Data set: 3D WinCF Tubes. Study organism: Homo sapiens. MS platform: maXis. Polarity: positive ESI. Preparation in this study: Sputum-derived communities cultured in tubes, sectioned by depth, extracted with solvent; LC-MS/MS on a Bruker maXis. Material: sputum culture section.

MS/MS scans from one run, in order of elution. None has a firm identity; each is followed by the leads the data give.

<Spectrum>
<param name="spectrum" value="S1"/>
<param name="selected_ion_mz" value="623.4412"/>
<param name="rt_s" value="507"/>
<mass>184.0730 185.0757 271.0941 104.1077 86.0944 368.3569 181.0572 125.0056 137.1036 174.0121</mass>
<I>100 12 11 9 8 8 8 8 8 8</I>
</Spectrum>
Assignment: Tentatively the lipid PC 23:1 (C31H60NO8P, [M+NH4]+). A better scan would help confirm this.
Fragment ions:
  104.1077 C5H14NO+

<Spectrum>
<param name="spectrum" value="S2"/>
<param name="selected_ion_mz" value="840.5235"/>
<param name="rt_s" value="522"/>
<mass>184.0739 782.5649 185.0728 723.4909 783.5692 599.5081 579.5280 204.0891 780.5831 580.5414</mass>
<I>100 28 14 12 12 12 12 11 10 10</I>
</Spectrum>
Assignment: Formula: undetermined. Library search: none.

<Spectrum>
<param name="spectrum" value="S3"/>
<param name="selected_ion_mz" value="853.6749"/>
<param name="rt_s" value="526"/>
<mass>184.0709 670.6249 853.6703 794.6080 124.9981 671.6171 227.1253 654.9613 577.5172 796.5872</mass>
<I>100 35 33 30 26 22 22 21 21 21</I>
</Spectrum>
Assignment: Tentative composition C49H94N2O7P+.
Fragment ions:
  853.6703 precursor
  794.6080 C46H85NO7P+ (loss of C3H9N)
  227.1253 C12H19O4+

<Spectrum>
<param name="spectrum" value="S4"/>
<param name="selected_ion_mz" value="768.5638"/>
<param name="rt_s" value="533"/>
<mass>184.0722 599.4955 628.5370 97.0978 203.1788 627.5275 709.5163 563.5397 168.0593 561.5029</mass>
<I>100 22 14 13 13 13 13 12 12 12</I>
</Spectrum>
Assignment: Tentative composition C42H79N3O7P+. A better scan would help confirm this.
Fragment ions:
  709.5163 C41H74O7P+ (loss of CH5N3)
  203.1788 C15H23+

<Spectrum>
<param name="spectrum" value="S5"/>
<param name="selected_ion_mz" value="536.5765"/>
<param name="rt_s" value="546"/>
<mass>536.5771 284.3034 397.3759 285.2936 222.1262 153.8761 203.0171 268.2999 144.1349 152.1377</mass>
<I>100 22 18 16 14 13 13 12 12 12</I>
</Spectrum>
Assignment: Tentative composition C36H74NO+. A better scan would help confirm this. Much of the strong signal is not assigned to this ion.

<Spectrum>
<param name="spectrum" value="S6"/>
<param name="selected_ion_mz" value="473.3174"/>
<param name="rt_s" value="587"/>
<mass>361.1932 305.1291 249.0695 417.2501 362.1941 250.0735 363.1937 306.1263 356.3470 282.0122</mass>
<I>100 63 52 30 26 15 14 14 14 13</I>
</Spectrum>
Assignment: Ion formula C29H46O3P+; adduct and structure open. A better scan would help confirm this.

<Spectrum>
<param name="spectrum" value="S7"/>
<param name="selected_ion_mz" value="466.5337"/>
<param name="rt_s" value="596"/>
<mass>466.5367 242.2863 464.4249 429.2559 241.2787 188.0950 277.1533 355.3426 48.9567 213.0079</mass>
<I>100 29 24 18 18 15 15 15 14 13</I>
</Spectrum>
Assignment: Tentative composition C32H68N+. A better scan would help confirm this. Much of the strong signal is not assigned to this ion.

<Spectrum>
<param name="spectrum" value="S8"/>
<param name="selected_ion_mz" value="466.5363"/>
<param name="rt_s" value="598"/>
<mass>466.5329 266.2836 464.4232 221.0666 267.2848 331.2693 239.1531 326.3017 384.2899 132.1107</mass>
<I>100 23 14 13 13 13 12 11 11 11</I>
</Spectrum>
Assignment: Tentative composition C32H68N+. A better scan would help confirm this. Much of the strong signal is not assigned to this ion.

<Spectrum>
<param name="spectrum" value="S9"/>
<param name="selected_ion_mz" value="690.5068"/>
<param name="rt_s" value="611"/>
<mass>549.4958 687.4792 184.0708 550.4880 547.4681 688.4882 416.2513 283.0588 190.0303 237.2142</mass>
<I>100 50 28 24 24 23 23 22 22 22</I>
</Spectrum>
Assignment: Ion C37H73NO8P+, likely [M+H]+ of C37H72NO8P; structure open.

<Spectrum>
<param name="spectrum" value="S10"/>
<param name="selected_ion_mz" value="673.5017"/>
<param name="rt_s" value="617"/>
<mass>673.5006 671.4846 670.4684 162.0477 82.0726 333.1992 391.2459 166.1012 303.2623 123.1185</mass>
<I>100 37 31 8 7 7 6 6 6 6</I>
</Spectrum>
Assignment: Tentative composition C39H70NaO7+. This ion alone may not settle the call.

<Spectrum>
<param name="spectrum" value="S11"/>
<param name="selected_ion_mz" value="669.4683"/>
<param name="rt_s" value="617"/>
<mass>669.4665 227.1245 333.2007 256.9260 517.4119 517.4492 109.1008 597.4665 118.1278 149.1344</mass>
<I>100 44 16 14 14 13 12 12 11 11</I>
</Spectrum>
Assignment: By mass alone: 109.1008 C8H13+. Formula: undetermined. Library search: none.

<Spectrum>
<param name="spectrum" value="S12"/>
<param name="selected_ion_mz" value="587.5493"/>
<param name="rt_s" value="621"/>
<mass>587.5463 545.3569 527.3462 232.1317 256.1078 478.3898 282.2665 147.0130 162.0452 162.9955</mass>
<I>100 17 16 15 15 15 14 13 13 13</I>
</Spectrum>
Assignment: Tentative composition C36H72N2NaO2+. This ion alone may not settle the call.

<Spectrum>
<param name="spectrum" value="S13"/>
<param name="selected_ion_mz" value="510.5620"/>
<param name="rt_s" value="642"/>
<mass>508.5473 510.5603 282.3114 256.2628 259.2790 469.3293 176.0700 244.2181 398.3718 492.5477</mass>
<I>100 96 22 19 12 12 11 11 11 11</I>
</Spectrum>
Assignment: Tentative composition C34H72NO+.

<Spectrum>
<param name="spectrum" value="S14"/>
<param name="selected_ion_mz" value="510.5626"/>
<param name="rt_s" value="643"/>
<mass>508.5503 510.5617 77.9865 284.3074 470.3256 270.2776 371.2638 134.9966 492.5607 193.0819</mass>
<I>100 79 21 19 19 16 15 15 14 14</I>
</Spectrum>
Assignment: Formula: undetermined. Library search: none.

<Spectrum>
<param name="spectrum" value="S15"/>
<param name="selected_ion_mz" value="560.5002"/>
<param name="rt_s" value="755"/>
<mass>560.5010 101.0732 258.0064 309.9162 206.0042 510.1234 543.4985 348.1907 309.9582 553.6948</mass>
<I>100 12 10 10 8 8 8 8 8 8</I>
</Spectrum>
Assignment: Ion formula C34H67NNaO3+; adduct and structure open. This ion alone may not settle the call.

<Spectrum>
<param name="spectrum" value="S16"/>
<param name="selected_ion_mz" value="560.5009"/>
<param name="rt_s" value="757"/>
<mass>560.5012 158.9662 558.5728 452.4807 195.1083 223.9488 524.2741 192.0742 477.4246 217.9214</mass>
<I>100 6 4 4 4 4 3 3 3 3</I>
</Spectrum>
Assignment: Ion formula C34H67NNaO3+; adduct and structure open. This ion alone may not settle the call.

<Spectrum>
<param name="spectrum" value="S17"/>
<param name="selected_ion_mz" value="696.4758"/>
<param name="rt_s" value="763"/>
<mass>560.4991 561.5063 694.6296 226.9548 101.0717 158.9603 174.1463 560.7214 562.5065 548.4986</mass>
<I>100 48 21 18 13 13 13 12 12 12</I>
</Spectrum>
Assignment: By mass alone: 101.0717 C4H9N2O+. Formula: undetermined. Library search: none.

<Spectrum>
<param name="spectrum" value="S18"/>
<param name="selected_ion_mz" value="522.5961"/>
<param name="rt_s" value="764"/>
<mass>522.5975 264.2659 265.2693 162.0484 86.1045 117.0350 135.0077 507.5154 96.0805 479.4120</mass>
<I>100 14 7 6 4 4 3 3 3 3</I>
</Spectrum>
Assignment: Tentative composition C36H76N+.

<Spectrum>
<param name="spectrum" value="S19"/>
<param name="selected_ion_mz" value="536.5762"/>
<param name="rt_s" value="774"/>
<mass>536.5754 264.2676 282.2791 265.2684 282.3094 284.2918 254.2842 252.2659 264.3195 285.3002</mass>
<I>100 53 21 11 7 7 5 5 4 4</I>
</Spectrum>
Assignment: Tentatively N-octadecyloctadecanamide, CCCCCCCCCCCCCCCCCCNC(=O)CCCCCCCCCCCCCCCCC or a related isomer (C36H73NO, [M+H]+). A better scan would help confirm this.
Fragment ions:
  536.5754 precursor
  284.2918 C18H38NO+
  282.2791 C18H36NO+
  264.2676 C18H34N+
  254.2842 C17H36N+
  252.2659 C17H34N+
Ranked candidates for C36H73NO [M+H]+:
  N-octadecyloctadecanamide, CCCCCCCCCCCCCCCCCCNC(=O)CCCCCCCCCCCCCCCCC 62%
  not listed 38%

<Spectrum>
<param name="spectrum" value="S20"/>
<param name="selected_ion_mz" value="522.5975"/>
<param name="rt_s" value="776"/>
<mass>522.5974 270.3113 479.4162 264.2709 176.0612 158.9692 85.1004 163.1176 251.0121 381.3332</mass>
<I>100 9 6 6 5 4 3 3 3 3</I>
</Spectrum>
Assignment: Tentative composition C36H76N+.

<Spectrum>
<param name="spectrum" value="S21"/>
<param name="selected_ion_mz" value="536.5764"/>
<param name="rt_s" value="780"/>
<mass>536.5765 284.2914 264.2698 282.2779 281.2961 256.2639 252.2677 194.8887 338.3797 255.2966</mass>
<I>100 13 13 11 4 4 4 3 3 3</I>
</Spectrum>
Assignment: Tentative composition C36H74NO+. A better scan would help confirm this.
